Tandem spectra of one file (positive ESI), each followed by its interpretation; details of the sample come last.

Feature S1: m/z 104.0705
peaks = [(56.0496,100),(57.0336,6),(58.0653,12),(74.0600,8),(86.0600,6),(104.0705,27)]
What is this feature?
Precursor loses CH2O2 to 58.0653. Main product ions: 74.0600 C3H8NO+, 58.0653 C3H8N+, 56.0496 C3H6N+. Likely formula C4H9NO2 ([M+H]+, ion C4H10NO2+). Retention time: 2.1 min.

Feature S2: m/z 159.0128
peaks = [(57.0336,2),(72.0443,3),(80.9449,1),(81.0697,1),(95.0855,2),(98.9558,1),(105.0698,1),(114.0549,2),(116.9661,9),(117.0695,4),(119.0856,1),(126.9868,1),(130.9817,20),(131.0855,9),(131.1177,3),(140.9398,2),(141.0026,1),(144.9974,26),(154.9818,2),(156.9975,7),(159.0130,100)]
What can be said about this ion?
Precursor loses C2H4 to 130.9817, C3H6 to 116.9661. By mass alone: 57.0336 C3H5O+. Retention time: 2.1 min.

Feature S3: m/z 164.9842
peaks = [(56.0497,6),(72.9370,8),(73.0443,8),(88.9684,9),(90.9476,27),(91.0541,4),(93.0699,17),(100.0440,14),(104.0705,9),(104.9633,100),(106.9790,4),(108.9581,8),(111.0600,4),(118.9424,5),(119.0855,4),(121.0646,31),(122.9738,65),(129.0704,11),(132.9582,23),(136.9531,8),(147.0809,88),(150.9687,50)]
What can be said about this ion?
Reads as iron adduct ion (FeC3H9O4+). Retention time: 2.1 min.

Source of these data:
Acquired on: Q Exactive HF
Sample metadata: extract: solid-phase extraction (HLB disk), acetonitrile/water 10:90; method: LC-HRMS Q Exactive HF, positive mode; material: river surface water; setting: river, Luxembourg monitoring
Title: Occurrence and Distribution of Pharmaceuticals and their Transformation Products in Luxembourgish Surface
